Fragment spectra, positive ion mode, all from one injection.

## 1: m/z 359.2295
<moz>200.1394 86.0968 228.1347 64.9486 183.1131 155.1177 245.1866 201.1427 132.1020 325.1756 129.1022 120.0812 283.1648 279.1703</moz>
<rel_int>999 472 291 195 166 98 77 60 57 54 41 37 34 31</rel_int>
<assignment>"C9H18N3O2+" "C5H12N+" "C10H18N3O3+" "" "C9H15N2O2+" "C8H15N2O+" "C12H25N2O3+" "" "C6H14NO2+" "" "C6H13N2O+" "" "" ""</assignment>
Result: [M+H]+ of C16H30N4O5; a weak lead is Asn-Leu-Ile, CCC(C)C(NC(=O)C(CC(C)C)NC(=O)C(N)CC(N)=O)C(=O)O or something close to it. Confidence 0.52. tR 10.7 min.

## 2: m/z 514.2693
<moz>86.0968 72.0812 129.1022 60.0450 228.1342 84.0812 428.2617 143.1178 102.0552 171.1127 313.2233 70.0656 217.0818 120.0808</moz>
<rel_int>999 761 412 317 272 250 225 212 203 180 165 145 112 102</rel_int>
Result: Low-mass fragments fit 143.1178 C7H15N2O+, 129.1022 C6H13N2O+, 120.0808 C8H10N+, 102.0552 C4H8NO2+, 86.0968 C5H12N+, 84.0812 C5H10N+, 72.0812 C4H10N+, 70.0656 C4H8N+, 60.0450 C2H6NO+. Often a marker: 86.0968 (leucine or isoleucine immonium), 84.0812 (lysine or pipecolate immonium); isomers are possible. tR 10.8 min.

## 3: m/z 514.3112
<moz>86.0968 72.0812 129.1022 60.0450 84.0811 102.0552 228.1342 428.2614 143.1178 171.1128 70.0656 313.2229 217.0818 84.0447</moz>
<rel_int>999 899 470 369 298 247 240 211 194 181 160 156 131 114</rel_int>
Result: Low-mass fragments fit 143.1178 C7H15N2O+, 129.1022 C6H13N2O+, 102.0552 C4H8NO2+, 86.0968 C5H12N+, 84.0811 C5H10N+, 84.0447 C4H6NO+, 72.0812 C4H10N+, 70.0656 C4H8N+, 60.0450 C2H6NO+. Often a marker: 86.0968 (leucine or isoleucine immonium), 84.0811 (lysine or pipecolate immonium), 70.0656 (proline immonium); isomers are possible. Ranked ion formulas (unconfirmed): C25H44N3O8+, score 0.12. tR 10.8 min.

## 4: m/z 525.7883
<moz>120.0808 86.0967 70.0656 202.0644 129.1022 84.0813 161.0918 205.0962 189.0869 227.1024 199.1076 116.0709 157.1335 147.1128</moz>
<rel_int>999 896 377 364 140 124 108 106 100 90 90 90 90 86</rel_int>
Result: Low-mass fragments fit 161.0918 C6H13N2O3+, 157.1335 C8H17N2O+, 147.1128 C6H15N2O2+, 129.1022 C6H13N2O+, 120.0808 C8H10N+, 116.0709 C5H10NO2+, 86.0967 C5H12N+, 84.0813 C5H10N+, 70.0656 C4H8N+. Often a marker: 120.0808 (phenylalanine immonium), 86.0967 (leucine or isoleucine immonium), 70.0656 (proline immonium); isomers are possible. tR 10.8 min.

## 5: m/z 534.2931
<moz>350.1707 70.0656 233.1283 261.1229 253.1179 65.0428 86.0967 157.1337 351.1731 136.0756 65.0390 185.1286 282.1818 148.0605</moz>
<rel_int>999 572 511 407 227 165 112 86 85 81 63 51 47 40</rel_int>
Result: Low-mass fragments fit 157.1337 C8H17N2O+, 136.0756 C8H10NO+, 86.0967 C5H12N+, 70.0656 C4H8N+, 65.0390 C5H5+. Often a marker: 70.0656 (proline immonium); isomers are possible. tR 10.5 min.

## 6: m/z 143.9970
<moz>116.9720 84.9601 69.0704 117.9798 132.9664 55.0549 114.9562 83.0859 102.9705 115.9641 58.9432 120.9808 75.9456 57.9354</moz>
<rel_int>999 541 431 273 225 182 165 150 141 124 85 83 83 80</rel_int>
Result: Likely inorganic or metal-containing ion. Confidence 0.80. tR 10.4 min.

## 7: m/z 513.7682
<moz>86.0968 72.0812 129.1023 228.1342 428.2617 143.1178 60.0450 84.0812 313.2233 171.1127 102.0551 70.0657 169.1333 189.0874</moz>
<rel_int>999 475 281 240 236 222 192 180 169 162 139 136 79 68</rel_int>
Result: Low-mass fragments fit 143.1178 C7H15N2O+, 129.1023 C6H13N2O+, 102.0551 C4H8NO2+, 86.0968 C5H12N+, 84.0812 C5H10N+, 72.0812 C4H10N+, 70.0657 C4H8N+, 60.0450 C2H6NO+. Often a marker: 86.0968 (leucine or isoleucine immonium), 84.0812 (lysine or pipecolate immonium); isomers are possible. tR 10.8 min.

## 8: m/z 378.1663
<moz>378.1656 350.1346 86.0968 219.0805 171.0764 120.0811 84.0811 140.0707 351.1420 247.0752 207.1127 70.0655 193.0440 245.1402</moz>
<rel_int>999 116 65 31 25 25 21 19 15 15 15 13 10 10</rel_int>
<assignment>"C18H24N3O6+ precursor" "C16H20N3O6+ (loss of C2H4)" "C5H12N+" "C16H11O+" "C7H11N2O3+" "C8H10N+" "C5H10N+" "C7H10NO2+" "C16H21N3O6+•" "C17H11O2+" "C11H15N2O2+" "C4H8N+" "" ""</assignment>
Result: Ion formula probably C18H24N3O6+. The call may need more than this one scan. Confidence 0.53. tR 10.4 min.

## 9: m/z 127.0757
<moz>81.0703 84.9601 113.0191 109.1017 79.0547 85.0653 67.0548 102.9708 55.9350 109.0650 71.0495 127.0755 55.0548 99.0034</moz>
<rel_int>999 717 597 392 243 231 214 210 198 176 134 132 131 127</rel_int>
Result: Likely formula C7H10O2 ([M+H]+, ion C7H11O2+). tR 10.4 min.

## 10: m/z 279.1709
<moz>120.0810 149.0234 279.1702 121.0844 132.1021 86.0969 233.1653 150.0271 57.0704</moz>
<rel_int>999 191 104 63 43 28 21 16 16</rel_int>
<assignment>"C8H10N+" "C8H5O3+" "C15H23N2O3+ precursor" "" "C6H14NO2+" "" "" "" ""</assignment>
Result: [M+H]+ of C15H22N2O3; a weak lead is H-Ile-Phe, CCC(C)C(N)C(=O)NC(Cc1ccccc1)C(=O)O or something close to it. Likely class: Carboxylic acids and derivatives. Confidence 0.62. tR 10.4 min.
Ranked candidates for C15H22N2O3 [M+H]+: 0.12 H-Leu-Phe-OH, CC(C)CC(N)C(=O)NC(Cc1ccccc1)C(=O)O; 0.06 H-Phe-Leu-OH, CC(C)CC(NC(=O)C(N)Cc1ccccc1)C(=O)O; 0.05 H-Ile-Phe, CCC(C)C(N)C(=O)NC(Cc1ccccc1)C(=O)O; 0.03 Phenylalanylisoleucine, CCC(C)C(NC(=O)C(N)Cc1ccccc1)C(=O)O; 0.74 not listed

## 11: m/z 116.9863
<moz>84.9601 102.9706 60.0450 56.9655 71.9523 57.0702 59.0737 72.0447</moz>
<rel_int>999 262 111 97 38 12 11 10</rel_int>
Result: Likely inorganic or metal-containing ion. Confidence 0.80. tR 10.7 min.

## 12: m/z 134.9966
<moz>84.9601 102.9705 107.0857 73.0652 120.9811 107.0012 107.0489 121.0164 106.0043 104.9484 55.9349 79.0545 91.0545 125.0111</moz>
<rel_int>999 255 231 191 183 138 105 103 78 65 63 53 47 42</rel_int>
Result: Likely metal adduct ion. Confidence 0.83. tR 10.4 min.

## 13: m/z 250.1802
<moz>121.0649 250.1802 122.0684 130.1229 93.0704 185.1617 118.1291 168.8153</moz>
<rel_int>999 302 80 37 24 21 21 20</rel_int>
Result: Low-mass fragments fit 121.0649 C8H9O+. Ranked ion formulas (unconfirmed): C15H24NO2+, score 0.69. The first would be C15H23NO2 as [M+H]+. tR 10.6 min.

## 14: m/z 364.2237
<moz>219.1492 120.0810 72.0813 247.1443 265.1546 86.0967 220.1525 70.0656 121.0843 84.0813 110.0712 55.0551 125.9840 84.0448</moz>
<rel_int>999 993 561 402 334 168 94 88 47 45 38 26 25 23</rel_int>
<assignment>"C13H19N2O+" "C8H10N+" "C4H10N+" "C14H19N2O2+" "C14H21N2O3+ (loss of C5H9NO)" "C5H12N+" "" "C4H8N+" "" "C5H10N+" "" "" "" ""</assignment>
Result: [M+H]+ of C19H29N3O4; a weak lead is Val-Phe-Val, CC(C)C(N)C(=O)NC(Cc1ccccc1)C(=O)NC(C(=O)O)C(C)C or something close to it. Confidence 0.52. tR 10.6 min.
Ranked candidates for C19H29N3O4 [M+H]+: 0.30 Phe-Val-Val, CC(C)C(NC(=O)C(NC(=O)C(N)Cc1ccccc1)C(C)C)C(=O)O; 0.05 Val-Phe-Val, CC(C)C(N)C(=O)NC(Cc1ccccc1)C(=O)NC(C(=O)O)C(C)C; 0.65 not listed

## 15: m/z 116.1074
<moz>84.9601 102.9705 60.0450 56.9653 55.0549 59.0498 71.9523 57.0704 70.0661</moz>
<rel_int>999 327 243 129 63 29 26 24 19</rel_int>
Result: Ion formula probably C6H14NO+. Much of the strong signal is not assigned to this ion. tR 10.6 min.

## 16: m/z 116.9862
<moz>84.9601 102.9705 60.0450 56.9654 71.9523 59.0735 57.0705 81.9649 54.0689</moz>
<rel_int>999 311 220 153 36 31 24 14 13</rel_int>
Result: Likely inorganic or metal-containing ion. Confidence 0.80. tR 10.2 min.

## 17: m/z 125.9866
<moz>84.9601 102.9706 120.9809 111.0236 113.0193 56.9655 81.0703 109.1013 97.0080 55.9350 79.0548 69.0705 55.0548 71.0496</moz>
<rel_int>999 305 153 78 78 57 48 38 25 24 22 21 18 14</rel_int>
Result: Reads as calcium adduct ion (CaC3H4NO2+). Confidence 0.65. tR 10.7 min.

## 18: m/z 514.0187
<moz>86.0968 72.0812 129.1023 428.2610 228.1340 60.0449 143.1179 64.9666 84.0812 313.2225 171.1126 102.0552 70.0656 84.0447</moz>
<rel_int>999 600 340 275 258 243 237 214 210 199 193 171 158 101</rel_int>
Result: Low-mass fragments fit 143.1179 C7H15N2O+, 129.1023 C6H13N2O+, 102.0552 C4H8NO2+, 86.0968 C5H12N+, 84.0812 C5H10N+, 84.0447 C4H6NO+, 72.0812 C4H10N+, 70.0656 C4H8N+, 60.0449 C2H6NO+. Often a marker: 86.0968 (leucine or isoleucine immonium), 84.0812 (lysine or pipecolate immonium), 70.0656 (proline immonium); isomers are possible. tR 10.8 min.

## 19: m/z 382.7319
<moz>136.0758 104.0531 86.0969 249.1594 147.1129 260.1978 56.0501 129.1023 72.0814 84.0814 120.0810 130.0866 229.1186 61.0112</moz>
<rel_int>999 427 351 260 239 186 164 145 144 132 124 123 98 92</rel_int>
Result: Low-mass fragments fit 147.1129 C6H15N2O2+, 136.0758 C8H10NO+, 130.0866 C6H12NO2+, 129.1023 C6H13N2O+, 120.0810 C8H10N+, 86.0969 C5H12N+, 84.0814 C5H10N+, 72.0814 C4H10N+, 56.0501 C3H6N+. Often a marker: 136.0758 (tyrosine immonium), 86.0969 (leucine or isoleucine immonium); isomers are possible. tR 10.7 min.

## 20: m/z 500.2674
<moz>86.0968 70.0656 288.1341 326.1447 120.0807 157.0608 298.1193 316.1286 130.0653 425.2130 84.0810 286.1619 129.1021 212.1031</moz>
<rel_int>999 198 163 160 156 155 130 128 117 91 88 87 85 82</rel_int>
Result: Low-mass fragments fit 157.0608 C6H9N2O3+, 130.0653 C9H8N+, 120.0807 C8H10N+, 86.0968 C5H12N+, 84.0810 C5H10N+, 70.0656 C4H8N+. Often a marker: 120.0807 (phenylalanine immonium), 86.0968 (leucine or isoleucine immonium), 70.0656 (proline immonium); isomers are possible. tR 10.3 min.

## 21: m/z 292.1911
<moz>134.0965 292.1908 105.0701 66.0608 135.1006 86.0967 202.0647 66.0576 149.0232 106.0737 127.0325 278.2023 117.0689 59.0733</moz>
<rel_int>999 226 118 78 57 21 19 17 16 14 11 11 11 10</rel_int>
<assignment>"C9H12N+" "C17H26NO3+ precursor" "C8H9+" "" "" "" "" "" "" "" "" "" "" ""</assignment>
Result: Ion formula probably C17H26NO3+. Confidence 0.68. tR 10.8 min.

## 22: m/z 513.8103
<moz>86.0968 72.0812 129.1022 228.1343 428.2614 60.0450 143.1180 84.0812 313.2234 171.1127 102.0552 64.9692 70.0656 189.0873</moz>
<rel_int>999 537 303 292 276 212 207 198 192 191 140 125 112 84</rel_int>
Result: Low-mass fragments fit 143.1180 C7H15N2O+, 129.1022 C6H13N2O+, 102.0552 C4H8NO2+, 86.0968 C5H12N+, 84.0812 C5H10N+, 72.0812 C4H10N+, 70.0656 C4H8N+, 60.0450 C2H6NO+. Often a marker: 86.0968 (leucine or isoleucine immonium), 84.0812 (lysine or pipecolate immonium); isomers are possible. tR 10.8 min.

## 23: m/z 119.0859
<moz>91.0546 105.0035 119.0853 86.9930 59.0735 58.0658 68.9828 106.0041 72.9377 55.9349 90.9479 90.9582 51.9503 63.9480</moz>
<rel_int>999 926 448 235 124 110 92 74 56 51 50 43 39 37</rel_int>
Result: Mass differences fit C2H4 to 91.0546. Low-mass fragments fit 91.0546 C7H7+. Often a marker: 91.0546 (benzyl or tropylium); isomers are possible. tR 10.4 min.

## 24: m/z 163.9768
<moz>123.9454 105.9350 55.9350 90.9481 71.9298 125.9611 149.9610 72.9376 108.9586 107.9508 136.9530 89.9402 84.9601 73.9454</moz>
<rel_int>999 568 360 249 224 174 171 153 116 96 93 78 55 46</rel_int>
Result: Likely inorganic or metal-containing ion. Confidence 0.80. tR 10.3 min.

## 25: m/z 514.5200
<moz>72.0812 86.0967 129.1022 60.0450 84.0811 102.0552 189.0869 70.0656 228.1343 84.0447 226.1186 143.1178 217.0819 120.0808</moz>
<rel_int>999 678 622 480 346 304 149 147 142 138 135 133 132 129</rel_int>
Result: Low-mass fragments fit 143.1178 C7H15N2O+, 129.1022 C6H13N2O+, 120.0808 C8H10N+, 102.0552 C4H8NO2+, 86.0967 C5H12N+, 84.0811 C5H10N+, 84.0447 C4H6NO+, 72.0812 C4H10N+, 70.0656 C4H8N+, 60.0450 C2H6NO+. Often a marker: 86.0967 (leucine or isoleucine immonium), 84.0811 (lysine or pipecolate immonium); isomers are possible. tR 10.8 min.

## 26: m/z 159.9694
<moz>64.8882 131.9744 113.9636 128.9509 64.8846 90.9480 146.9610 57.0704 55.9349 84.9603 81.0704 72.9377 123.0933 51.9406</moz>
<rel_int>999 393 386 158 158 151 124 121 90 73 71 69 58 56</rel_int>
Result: Likely inorganic or metal-containing ion. Confidence 0.65. tR 10.7 min.

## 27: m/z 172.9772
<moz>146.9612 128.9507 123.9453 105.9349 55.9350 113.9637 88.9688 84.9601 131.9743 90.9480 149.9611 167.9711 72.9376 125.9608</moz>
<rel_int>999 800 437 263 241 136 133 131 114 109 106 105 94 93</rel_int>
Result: Likely inorganic or metal-containing ion. Confidence 0.80. tR 10.8 min.

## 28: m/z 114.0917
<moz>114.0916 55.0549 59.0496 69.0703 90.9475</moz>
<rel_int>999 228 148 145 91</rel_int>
<assignment>"C6H12NO+ precursor" "C4H7+ (loss of C2H5NO)" "C3H7O+ (loss of C3H5N)" "C5H9+ (loss of CH3NO)" ""</assignment>
Result: Ion formula probably C6H12NO+. Confidence 0.86. tR 10.4 min.

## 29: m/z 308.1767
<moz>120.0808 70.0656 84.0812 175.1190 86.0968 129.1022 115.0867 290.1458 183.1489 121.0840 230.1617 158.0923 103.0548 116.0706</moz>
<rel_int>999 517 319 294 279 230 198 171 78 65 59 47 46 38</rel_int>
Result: Low-mass fragments fit 129.1022 C6H13N2O+, 120.0808 C8H10N+, 115.0867 C5H11N2O+, 86.0968 C5H12N+, 84.0812 C5H10N+, 70.0656 C4H8N+. Often a marker: 120.0808 (phenylalanine immonium), 86.0968 (leucine or isoleucine immonium), 84.0812 (lysine or pipecolate immonium); isomers are possible. Ranked ion formulas (unconfirmed): C19H22N3O+, score 0.23; C17H27NO2P+, score 0.09. tR 10.2 min.

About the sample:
Species: Pavona decussata
Acquired on: ThermoTM Q-ExactiveTM mass spectrometer
Preparation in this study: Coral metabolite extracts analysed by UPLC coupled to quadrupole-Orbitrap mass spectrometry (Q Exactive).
Material: coral
Data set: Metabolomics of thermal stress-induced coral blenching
